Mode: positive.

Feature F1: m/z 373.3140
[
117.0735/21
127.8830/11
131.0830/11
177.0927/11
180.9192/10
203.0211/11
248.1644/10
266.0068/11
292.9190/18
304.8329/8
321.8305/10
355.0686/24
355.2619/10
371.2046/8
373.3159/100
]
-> Best ion formula, uncertain: C21H42NO4+. The selected precursor is its M+1 isotope peak. Retention time: 9.0 min.

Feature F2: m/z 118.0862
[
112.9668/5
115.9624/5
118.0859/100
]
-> Composition C5H12NO2+; not identified further. This scan alone may not settle the call. Retention time: 9.0 min.

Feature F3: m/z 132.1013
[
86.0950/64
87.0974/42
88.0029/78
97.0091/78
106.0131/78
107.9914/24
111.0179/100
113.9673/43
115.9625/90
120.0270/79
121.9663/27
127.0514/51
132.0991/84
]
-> Neutral losses: CH2O2 to 86.0950. Retention time: 8.9 min.

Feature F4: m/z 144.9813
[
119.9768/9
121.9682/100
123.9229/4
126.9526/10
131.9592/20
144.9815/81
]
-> Likely inorganic or metal-containing ion. This scan alone may not settle the call. Retention time: 9.1 min.

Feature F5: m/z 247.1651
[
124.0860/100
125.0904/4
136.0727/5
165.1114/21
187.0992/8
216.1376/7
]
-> Best ion formula, uncertain: C12H19N6+. This scan alone may not settle the call. Retention time: 9.5 min.

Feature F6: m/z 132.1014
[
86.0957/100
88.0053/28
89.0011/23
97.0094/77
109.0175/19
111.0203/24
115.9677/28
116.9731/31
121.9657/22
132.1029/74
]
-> Neutral losses: CH2O2 to 86.0957. Composition C6H14NO2+; not identified further. This scan alone may not settle the call. Some main peaks are unassigned, so the spectrum may be mixed. Retention time: 9.5 min.

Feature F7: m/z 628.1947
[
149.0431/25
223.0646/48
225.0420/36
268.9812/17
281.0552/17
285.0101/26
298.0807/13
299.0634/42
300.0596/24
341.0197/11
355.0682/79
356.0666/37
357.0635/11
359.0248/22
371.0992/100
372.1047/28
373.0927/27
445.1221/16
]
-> Likely siloxane background ion. Retention time: 9.3 min.

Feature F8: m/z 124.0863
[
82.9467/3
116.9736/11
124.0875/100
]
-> Best ion formula, uncertain: C6H10N3+. This scan alone may not settle the call. Retention time: 9.5 min.

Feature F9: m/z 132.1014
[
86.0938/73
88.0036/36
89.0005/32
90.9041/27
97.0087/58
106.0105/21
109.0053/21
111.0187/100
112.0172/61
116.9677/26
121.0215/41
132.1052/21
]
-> Composition C6H14NO2+; not identified further. Some main peaks are unassigned, so the spectrum may be mixed. Retention time: 9.5 min.

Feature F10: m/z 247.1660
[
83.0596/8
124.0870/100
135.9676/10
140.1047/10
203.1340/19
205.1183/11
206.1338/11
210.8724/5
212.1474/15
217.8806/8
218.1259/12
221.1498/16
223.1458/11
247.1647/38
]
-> Neutral losses: C3H6 to 205.1183. Best ion formula, uncertain: C12H19N6+. This scan alone may not settle the call. Retention time: 8.9 min.

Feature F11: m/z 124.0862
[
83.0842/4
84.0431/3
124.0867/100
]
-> Best ion formula, uncertain: C6H10N3+. This scan alone may not settle the call. Retention time: 9.5 min.

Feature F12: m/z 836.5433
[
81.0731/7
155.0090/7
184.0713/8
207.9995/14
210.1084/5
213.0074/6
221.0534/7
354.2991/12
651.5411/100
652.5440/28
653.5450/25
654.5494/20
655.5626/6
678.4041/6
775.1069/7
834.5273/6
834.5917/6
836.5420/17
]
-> Assigned ions: 655.5626 C43H75O4+, 354.2991 C21H40NO3+, 207.9995 C5H7NO6P+, 155.0090 C3H8O5P+. Best ion formula, uncertain: C46H79NO10P+. Retention time: 9.4 min.

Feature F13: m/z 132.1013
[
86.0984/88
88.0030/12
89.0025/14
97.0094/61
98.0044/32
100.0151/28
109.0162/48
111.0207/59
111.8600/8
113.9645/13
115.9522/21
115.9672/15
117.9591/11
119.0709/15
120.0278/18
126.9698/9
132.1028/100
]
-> Composition C6H14NO2+; not identified further. Some main peaks are unassigned, so the spectrum may be mixed. Retention time: 8.9 min.

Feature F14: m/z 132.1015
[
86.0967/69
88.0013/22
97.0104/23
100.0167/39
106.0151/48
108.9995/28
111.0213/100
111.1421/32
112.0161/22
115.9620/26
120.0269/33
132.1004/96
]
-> Neutral losses: CH2O2 to 86.0967. C6H14NO2+; most likely C6H13NO2 as [M+H]+. No structure assigned. Some main peaks are unassigned, so the spectrum may be mixed. Retention time: 9.6 min.

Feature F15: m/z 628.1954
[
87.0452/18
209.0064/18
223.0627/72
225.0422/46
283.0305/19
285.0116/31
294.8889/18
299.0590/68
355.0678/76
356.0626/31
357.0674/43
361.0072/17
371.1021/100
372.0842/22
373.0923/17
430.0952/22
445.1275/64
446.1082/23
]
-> Likely siloxane background ion. This scan alone may not settle the call. Retention time: 9.3 min.

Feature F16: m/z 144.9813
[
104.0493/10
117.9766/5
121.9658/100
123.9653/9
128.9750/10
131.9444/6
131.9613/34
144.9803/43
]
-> Likely inorganic or metal-containing ion. Retention time: 9.6 min.

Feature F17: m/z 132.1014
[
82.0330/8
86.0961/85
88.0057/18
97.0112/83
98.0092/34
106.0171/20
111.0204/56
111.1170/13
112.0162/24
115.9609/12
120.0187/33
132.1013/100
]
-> Neutral losses: CH2O2 to 86.0961. Tentatively Leucine, CC(C)CC(N)C(=O)O or a related isomer (C6H13NO2, [M+H]+). Some main peaks are unassigned, so the spectrum may be mixed. Retention time: 9.4 min.

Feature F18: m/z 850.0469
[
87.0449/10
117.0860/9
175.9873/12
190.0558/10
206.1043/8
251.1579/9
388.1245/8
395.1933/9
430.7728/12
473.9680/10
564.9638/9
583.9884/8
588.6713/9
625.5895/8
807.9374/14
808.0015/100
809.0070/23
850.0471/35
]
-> Neutral losses: C3H6 to 808.0015. Retention time: 9.6 min.

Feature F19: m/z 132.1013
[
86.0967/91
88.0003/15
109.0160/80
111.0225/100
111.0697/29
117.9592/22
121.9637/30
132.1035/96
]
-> Neutral losses: CH2O2 to 86.0967. Retention time: 10.0 min.

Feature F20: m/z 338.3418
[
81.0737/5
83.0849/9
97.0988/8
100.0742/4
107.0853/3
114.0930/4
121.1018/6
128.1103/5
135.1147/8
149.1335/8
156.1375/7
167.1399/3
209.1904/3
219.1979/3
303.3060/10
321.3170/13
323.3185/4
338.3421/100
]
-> Neutral losses: H2O + NH3 to 303.3060. Peaks explained: 321.3170 C22H41O+, 303.3060 C22H39+, 156.1375 C9H18NO+, 149.1335 C11H17+, 121.1018 C9H13+, 83.0849 C6H11+. Composition C22H44NO+; not identified further. Retention time: 9.4 min.

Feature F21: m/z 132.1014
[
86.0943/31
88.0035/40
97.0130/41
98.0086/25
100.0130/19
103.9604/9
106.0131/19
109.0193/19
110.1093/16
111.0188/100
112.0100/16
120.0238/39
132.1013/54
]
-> Composition C6H14NO2+; not identified further. Some main peaks are unassigned, so the spectrum may be mixed. Retention time: 9.5 min.

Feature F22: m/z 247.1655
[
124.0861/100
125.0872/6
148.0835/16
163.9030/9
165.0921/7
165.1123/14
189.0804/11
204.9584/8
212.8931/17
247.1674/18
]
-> Best ion formula, uncertain: C12H19N6+. This scan alone may not settle the call. Retention time: 9.7 min.

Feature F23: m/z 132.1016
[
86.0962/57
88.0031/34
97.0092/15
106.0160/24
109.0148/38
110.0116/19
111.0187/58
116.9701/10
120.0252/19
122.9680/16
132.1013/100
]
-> Neutral losses: CH2O2 to 86.0962. C6H14NO2+; most likely C6H13NO2 as [M+H]+. No structure assigned. Some main peaks are unassigned, so the spectrum may be mixed. Retention time: 9.0 min.

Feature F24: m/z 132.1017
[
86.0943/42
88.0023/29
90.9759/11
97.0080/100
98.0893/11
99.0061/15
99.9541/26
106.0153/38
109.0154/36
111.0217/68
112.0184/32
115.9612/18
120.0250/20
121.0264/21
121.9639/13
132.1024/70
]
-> Composition C6H14NO2+; not identified further. Some main peaks are unassigned, so the spectrum may be mixed. Retention time: 9.0 min.

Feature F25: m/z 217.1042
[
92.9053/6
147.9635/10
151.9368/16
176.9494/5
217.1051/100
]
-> Likely inorganic or metal-containing ion. This scan alone may not settle the call. Retention time: 9.2 min.

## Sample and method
Acquired on: maXis
Run type: blank
Data set: CalTech murine model autism study
